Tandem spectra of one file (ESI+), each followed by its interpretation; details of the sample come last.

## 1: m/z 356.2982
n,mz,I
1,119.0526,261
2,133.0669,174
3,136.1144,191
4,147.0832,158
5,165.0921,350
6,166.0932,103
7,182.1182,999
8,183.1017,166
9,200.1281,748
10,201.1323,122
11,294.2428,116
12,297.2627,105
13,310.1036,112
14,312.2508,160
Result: No confident match or formula. Observed at 507 s.

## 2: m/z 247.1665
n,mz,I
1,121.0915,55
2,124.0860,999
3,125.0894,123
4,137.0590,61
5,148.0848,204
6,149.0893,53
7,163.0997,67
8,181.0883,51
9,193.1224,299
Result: Tentative composition C12H19N6+. This scan alone may not settle the call. Estimated probability 0.73. Observed at 507 s.

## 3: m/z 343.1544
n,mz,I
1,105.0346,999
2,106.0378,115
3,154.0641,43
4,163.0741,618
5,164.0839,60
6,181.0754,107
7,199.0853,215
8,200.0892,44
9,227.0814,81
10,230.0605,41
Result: The ion is C20H23O5+. This scan alone may not settle the call. Observed at 513 s.

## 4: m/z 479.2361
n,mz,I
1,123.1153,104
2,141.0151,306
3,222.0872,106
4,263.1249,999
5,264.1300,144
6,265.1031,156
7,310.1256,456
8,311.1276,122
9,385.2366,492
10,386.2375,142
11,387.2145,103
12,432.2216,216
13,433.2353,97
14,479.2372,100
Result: Tentative composition C22H36N2NaO8+. Estimated probability 0.77. Observed at 523 s.

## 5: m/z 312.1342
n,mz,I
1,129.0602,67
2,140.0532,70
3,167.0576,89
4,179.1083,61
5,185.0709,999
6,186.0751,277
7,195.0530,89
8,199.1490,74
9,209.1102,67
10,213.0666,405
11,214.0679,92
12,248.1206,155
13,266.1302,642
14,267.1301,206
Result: Likely formula C17H17N3O3 ([M+H]+, ion C17H18N3O3+). This scan alone may not settle the call. Estimated probability 0.93. Observed at 523 s.
Candidates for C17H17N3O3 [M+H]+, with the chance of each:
- CC(C)C(NC(=O)c1cc2c(cn1)[nH]c1ccccc12)C(=O)O, p=0.28
- CC(C)C(NC(=O)c1nccc2c1[nH]c1ccccc12)C(=O)O (in silico), p=0.08
- something else, p=0.64

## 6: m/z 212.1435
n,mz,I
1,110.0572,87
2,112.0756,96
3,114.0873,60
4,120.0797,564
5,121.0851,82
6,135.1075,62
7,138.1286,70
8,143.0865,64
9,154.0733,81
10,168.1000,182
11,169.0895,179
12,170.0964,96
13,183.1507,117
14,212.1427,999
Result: Precursor loses C3H6 to 170.0964. The ion is C15H18N+. This scan alone may not settle the call. Observed at 530 s.

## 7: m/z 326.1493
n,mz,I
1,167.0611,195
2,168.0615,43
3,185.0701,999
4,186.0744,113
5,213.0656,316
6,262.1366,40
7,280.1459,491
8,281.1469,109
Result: Tentatively CC(C)CC(NC(=O)c1cc2c(cn1)[nH]c1ccccc12)C(=O)O or a related isomer (C18H19N3O3, [M+H]+). Class: Carboxylic acids and derivatives. Estimated probability 0.52. Observed at 535 s.
Candidates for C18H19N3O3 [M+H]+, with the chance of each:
- CC(C)CC(NC(=O)c1cc2c(cn1)[nH]c1ccccc12)C(=O)O, p=0.52
- CCC(C)C(NC(=O)c1cc2c(cn1)[nH]c1ccccc12)C(=O)O, p=0.07
- something else, p=0.41

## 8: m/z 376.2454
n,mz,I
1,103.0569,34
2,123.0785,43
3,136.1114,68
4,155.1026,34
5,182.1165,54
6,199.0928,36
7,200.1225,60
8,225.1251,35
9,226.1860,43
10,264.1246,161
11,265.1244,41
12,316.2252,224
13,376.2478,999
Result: Precursor loses C2H4O2 to 316.2252. Tentative composition C20H35NNaO4+. Observed at 539 s.

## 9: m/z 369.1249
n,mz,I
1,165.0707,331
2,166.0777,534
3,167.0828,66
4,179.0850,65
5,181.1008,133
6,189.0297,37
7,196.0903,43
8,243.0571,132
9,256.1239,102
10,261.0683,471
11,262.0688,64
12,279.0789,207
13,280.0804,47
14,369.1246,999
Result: Likely formula C21H21O4P ([M+H]+, ion C21H22O4P+). Class: Organic phosphoric acids and derivatives. Estimated probability 1.00. Observed at 541 s.
Candidates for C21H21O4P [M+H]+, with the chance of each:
- Tri-o-tolyl phosphate, Cc1ccccc1OP(=O)(Oc1ccccc1C)Oc1ccccc1C, p=0.21
- Tris(4-methylphenyl) phosphate, Cc1ccc(OP(=O)(Oc2ccc(C)cc2)Oc2ccc(C)cc2)cc1, p=0.15
- Tri-m-Tolyl Phosphate, Cc1cccc(OP(=O)(Oc2cccc(C)c2)Oc2cccc(C)c2)c1, p=0.11
- Cc1ccc(OP(=O)(Oc2cccc(C)c2)Oc2cccc(C)c2)cc1, p=0.03
- something else, p=0.50

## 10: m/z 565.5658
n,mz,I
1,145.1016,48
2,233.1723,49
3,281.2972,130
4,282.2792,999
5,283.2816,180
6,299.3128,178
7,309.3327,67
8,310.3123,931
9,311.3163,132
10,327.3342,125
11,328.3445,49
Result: The ion is C36H73N2O2+. This scan alone may not settle the call. Observed at 545 s.

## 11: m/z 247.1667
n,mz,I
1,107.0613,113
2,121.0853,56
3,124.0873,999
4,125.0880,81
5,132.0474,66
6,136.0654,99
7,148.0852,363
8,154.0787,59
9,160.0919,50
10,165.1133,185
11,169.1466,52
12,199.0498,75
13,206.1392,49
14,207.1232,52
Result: The ion is C12H19N6+. This scan alone may not settle the call. Estimated probability 0.97. Observed at 565 s.

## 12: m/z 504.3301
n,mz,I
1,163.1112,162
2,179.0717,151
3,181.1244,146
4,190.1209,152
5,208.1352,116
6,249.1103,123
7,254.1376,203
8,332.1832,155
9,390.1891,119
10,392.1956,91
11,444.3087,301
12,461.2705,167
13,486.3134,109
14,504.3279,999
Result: Precursor loses C2H4O2 to 444.3087. Tentative composition C27H47NNaO6+. This scan alone may not settle the call. Observed at 572 s.

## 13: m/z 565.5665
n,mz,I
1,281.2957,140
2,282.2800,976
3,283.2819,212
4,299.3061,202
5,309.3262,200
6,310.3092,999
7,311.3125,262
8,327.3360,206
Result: [M+H]+ of C36H72N2O2; probably N-[2-(hexadecanoylamino)ethyl]octadecanamide, CCCCCCCCCCCCCCCCCC(=O)NCCNC(=O)CCCCCCCCCCCCCCC or a near isomer. Class: Fatty Acyls. Estimated probability 0.72. Observed at 572 s.
Candidates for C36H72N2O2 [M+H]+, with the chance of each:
- N-[2-(hexadecanoylamino)ethyl]octadecanamide, CCCCCCCCCCCCCCCCCC(=O)NCCNC(=O)CCCCCCCCCCCCCCC, p=0.72
- something else, p=0.28

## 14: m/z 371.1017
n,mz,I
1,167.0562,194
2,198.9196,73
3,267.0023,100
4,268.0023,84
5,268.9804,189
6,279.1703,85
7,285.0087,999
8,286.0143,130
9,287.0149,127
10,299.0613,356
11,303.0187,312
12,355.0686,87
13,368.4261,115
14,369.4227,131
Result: Likely siloxane background ion. Estimated probability 0.95. Observed at 579 s.

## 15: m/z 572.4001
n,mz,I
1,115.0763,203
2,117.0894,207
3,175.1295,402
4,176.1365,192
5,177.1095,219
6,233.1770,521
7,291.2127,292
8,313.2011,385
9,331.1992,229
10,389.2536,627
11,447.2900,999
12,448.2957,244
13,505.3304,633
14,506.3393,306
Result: Tentative composition C27H58NO11+. This spectrum alone may not be enough to confirm it. Much of the strong signal is not assigned to this ion. Observed at 581 s.

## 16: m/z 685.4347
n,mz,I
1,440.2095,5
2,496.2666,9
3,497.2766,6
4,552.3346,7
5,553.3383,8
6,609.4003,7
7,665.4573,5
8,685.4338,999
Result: Tentative composition C42H63NaO4P+. Another ion of the same compound would help confirm this. Observed at 588 s.

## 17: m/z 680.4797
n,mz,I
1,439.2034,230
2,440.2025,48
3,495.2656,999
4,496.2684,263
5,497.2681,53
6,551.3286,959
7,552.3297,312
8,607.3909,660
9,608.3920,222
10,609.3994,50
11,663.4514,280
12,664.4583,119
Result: [M+NH4]+ of C42H63O4P, probably Tris(2,4-di-tert-butylphenyl)phosphate, CC(C)(C)c1ccc(OP(=O)(Oc2ccc(C(C)(C)C)cc2C(C)(C)C)Oc2ccc(C(C)(C)C)cc2C(C)(C)C)c(C(C)(C)C)c1. Class: Organic phosphoric acids and derivatives. Estimated probability 0.80. Observed at 592 s.
Candidates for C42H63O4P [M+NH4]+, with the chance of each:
- Tris(2,4-di-tert-butylphenyl)phosphate, CC(C)(C)c1ccc(OP(=O)(Oc2ccc(C(C)(C)C)cc2C(C)(C)C)Oc2ccc(C(C)(C)C)cc2C(C)(C)C)c(C(C)(C)C)c1, p=0.80
- something else, p=0.20

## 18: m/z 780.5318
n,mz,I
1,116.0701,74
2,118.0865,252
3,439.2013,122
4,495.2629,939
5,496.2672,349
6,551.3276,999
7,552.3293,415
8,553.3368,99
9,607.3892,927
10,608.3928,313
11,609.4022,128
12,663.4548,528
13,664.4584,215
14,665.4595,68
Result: By mass alone: 118.0865 C5H12NO2+, 116.0701 C5H10NO2+. Observed at 595 s.

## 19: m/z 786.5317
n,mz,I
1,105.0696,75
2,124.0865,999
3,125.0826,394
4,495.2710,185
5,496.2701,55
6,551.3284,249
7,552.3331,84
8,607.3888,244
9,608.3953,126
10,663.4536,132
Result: By mass alone: 124.0865 C6H10N3+, 105.0696 C8H9+. Observed at 595 s.

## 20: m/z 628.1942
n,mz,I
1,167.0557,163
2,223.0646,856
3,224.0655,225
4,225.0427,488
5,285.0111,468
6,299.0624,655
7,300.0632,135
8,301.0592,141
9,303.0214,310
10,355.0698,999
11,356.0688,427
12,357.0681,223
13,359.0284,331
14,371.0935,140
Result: Likely siloxane background ion. Estimated probability 0.95. Observed at 608 s.

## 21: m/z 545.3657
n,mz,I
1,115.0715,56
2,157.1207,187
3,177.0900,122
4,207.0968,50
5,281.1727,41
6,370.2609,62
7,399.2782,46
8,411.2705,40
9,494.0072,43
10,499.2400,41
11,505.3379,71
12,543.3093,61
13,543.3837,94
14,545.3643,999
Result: Tentative composition C27H54NaO9+. Another ion of the same compound would help confirm this. Observed at 613 s.

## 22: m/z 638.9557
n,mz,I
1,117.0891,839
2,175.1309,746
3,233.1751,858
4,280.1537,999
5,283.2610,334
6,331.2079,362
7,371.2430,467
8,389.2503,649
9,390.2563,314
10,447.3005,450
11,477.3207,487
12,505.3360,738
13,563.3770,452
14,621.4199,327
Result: No annotation. Observed at 613 s.

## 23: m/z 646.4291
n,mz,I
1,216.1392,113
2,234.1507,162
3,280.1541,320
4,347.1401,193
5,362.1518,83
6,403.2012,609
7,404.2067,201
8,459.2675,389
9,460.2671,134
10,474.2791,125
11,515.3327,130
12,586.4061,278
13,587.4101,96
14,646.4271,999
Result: Tentative composition C35H61NNaO8+. This scan alone may not settle the call. Observed at 615 s.

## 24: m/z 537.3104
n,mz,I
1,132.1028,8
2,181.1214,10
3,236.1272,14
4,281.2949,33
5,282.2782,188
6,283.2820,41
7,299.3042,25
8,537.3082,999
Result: Tentative composition C31H47NaO4P+. Another ion of the same compound would help confirm this. Observed at 616 s.

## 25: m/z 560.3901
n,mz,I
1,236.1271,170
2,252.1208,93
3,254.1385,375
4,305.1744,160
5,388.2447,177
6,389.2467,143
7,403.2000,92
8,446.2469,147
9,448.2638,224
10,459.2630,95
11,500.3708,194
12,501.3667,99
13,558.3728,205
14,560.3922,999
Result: Precursor loses C2H4O2 to 500.3708. Likely formula C31H55NO6 ([M+Na]+, ion C31H55NNaO6+). Observed at 617 s.

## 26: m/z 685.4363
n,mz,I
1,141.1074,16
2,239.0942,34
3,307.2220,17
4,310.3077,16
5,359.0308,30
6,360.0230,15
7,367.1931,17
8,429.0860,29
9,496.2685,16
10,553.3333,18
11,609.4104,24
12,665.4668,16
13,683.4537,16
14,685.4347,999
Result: Tentative composition C42H63NaO4P+. Another ion of the same compound would help confirm this. Observed at 622 s.

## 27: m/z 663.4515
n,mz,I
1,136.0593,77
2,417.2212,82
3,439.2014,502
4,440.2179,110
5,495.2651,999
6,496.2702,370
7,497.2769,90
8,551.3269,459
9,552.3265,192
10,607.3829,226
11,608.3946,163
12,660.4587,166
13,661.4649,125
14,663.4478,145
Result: [M+H]+ of C42H63O4P, probably Tris(2,4-di-tert-butylphenyl)phosphate, CC(C)(C)c1ccc(OP(=O)(Oc2ccc(C(C)(C)C)cc2C(C)(C)C)Oc2ccc(C(C)(C)C)cc2C(C)(C)C)c(C(C)(C)C)c1. Observed at 625 s.

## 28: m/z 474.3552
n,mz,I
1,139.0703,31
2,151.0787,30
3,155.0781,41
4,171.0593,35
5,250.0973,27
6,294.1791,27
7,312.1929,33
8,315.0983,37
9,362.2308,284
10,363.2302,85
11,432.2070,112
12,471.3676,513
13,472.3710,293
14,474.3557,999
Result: Tentative composition C29H48NO4+. This scan alone may not settle the call. Observed at 628 s.

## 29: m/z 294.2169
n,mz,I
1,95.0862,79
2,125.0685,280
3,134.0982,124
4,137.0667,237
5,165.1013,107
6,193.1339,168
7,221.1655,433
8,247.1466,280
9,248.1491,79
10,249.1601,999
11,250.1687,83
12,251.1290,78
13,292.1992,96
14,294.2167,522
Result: Precursor loses C2H7N to 249.1601. Tentative formulas, best first: C16H28N3O2+ 0.08. Observed at 628 s.

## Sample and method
Organism: Staphylococcus aureus
Acquired on: maXis
Preparation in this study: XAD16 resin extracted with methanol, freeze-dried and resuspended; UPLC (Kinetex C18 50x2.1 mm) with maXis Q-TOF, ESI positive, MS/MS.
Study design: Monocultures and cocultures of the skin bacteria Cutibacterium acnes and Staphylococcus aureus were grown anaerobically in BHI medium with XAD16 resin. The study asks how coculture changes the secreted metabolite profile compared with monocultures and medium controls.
Material: culture XAD16 extract
Method: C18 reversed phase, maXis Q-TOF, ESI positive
Treatment: monoculture
Medium: BHI with XAD16
Setting: anaerobic
Strain: JE2
Extract: methanol-water (4:1)
Study: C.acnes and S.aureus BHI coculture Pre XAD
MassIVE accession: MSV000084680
